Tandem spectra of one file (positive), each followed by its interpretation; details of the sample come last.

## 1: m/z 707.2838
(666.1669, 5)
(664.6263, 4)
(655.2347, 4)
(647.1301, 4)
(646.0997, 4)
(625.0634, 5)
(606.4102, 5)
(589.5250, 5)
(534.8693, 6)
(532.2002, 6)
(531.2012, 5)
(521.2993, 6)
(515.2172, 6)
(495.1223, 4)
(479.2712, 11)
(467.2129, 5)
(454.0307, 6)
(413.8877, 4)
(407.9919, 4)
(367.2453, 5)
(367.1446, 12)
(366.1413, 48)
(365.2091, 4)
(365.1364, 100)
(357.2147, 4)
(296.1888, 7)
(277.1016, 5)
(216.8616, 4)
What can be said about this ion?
Tentative formulas, best first: C34H47N2O12S+ (74% of fragment height). Retention 409 s.

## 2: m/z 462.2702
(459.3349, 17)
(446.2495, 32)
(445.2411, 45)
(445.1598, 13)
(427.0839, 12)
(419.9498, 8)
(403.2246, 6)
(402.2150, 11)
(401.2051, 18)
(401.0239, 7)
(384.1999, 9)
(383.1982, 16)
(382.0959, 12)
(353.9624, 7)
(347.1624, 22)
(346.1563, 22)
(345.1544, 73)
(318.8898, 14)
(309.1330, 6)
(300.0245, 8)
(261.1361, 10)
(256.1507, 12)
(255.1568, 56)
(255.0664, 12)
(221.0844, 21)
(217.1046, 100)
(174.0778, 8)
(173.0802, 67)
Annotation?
The ion is C22H40NO9+. This scan alone may not settle the call. Retention 350 s.

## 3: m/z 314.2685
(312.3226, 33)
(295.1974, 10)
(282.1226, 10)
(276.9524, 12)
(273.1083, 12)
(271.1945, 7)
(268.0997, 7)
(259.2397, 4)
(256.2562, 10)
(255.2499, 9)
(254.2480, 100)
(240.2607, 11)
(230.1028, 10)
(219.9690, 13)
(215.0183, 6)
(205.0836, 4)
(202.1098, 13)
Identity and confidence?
The ion is C18H36NO3+. Some main peaks are unassigned, so the spectrum may be mixed. Retention 330 s.

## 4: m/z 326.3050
(309.2883, 44)
(308.2930, 100) [C20H38NO+ (loss of H2O)]
(298.1407, 7)
(282.3165, 7) [C19H40N+ (loss of CO2)]
(268.2656, 7)
(265.2466, 7)
(226.0976, 5)
(217.0728, 8)
(191.1802, 7)
(184.2066, 6) [C12H26N+]
What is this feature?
The ion is C20H40NO2+. Estimated probability 1.00. Retention 460 s.

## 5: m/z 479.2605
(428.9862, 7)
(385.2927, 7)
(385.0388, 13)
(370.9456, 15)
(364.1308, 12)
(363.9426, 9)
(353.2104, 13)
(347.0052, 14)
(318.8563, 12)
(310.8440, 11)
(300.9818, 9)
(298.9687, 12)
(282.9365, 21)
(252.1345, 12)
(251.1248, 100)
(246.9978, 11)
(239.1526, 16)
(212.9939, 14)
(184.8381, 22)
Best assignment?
Ion formula probably C24H40NaO8+. Retention 294 s.

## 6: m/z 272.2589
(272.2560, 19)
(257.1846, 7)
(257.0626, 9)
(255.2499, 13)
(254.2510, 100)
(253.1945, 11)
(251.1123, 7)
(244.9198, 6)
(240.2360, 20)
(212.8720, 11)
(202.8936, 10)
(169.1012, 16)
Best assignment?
The ion is C16H34NO2+. This scan alone may not settle the call. Retention 328 s.

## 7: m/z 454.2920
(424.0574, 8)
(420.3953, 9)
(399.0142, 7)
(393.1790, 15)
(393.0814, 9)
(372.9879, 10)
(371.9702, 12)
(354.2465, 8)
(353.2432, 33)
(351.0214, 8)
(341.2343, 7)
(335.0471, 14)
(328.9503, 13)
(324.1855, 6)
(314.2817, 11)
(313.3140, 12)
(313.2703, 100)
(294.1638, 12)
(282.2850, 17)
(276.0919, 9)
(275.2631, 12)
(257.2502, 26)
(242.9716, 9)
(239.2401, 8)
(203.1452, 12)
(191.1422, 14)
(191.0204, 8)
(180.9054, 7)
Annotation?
The ion is C21H45NO7P+. Retention 383 s.

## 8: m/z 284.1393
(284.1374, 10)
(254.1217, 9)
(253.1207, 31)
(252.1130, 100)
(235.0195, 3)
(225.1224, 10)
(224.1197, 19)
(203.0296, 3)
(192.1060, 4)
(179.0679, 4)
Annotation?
Precursor loses CH4O to 252.1130. Tentative formulas, best first: C16H18N3O2+ (46% of fragment height). Retention 295 s.

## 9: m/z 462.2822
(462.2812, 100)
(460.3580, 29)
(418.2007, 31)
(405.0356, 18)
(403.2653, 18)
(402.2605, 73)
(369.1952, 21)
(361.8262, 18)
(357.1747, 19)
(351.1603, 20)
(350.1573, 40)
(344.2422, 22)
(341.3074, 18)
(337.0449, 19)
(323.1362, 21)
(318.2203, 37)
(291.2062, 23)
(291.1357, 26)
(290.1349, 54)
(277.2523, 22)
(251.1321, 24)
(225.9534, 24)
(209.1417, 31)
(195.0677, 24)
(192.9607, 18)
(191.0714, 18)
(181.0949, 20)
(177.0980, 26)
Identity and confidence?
Ion formula probably C24H41NNaO6+. Retention 452 s.

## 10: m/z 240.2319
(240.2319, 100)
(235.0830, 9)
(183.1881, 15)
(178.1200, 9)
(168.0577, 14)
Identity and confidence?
Ion formula probably C15H30NO+. Retention 319 s.

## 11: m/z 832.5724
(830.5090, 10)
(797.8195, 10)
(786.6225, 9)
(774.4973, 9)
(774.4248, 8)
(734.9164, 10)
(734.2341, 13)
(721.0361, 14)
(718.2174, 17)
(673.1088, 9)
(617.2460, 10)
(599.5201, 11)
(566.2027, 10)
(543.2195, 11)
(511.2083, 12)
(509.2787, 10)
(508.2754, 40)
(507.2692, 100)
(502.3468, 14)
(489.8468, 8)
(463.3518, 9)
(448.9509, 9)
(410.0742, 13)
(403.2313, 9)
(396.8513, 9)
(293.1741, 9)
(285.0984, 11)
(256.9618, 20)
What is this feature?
Ion formula probably C44H83NO11P+. This scan alone may not settle the call. Retention 463 s.

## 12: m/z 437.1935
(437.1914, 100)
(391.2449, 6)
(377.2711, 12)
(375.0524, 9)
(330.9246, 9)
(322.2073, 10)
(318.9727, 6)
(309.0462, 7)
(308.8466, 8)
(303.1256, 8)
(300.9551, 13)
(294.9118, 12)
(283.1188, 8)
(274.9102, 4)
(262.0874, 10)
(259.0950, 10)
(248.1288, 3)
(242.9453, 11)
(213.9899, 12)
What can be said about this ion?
Ion formula probably C24H30NaO6+. This ion alone may not settle the call. Retention 347 s.

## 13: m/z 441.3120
(424.2829, 8) [C27H38NO3+ (loss of NH3)]
(421.2484, 7)
(405.2119, 11)
(405.1171, 8)
(396.3152, 6)
(384.2396, 6)
(380.4106, 7)
(368.9435, 6)
(326.2171, 9)
(306.0294, 7)
(279.0942, 12)
(249.9025, 4)
(217.0779, 16)
(194.0694, 7)
(193.1104, 10) [C11H15NO2+•]
(189.0702, 9) [C15H9+]
(188.1090, 12)
(188.0712, 100) [C11H10NO2+]
Which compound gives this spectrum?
C27H41N2O3+; most likely C27H40N2O3 as [M+H]+. No structure assigned. Likely class: Carboxylic acids and derivatives. This scan alone may not settle the call. Estimated probability 0.77. Retention 463 s.

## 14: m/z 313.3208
(313.3245, 6) [C19H41N2O+ (precursor)]
(270.9578, 4)
(269.2629, 28)
(268.7513, 5)
(268.2624, 100) [C17H34NO+ (loss of C2H7N)]
(268.0385, 4)
(256.2610, 16)
(213.0925, 4)
(197.0653, 4)
(188.8246, 6)
What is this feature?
Ion formula probably C19H41N2O+. Estimated probability 0.64. Retention 359 s.
Possible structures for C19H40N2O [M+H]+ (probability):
- N-[3-(dimethylamino)propyl]tetradecanamide, CCCCCCCCCCCCCC(=O)NCCCN(C)C (39%)
- none of these (61%)

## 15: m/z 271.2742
(254.2450, 11)
(241.2366, 16)
(240.2315, 100) [C15H30NO+ (loss of CH5N)]
What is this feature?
[M+H]+ of C16H34N2O; a weak lead is N-[3-(methylamino)propyl]dodecanamide, CCCCCCCCCCCC(=O)NCCCNC or something close to it. This scan alone may not settle the call. Estimated probability 0.61. Retention 315 s.
Possible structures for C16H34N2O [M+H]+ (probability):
- N-[3-(methylamino)propyl]dodecanamide, CCCCCCCCCCCC(=O)NCCCNC (61%)
- none of these (39%)

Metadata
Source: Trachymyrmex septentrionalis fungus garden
Mass spectrometer: maXis
Material: fungus garden
Method: C18 reversed phase, ESI, maXis Q-TOF
Extract: dichloromethane/methanol
Title: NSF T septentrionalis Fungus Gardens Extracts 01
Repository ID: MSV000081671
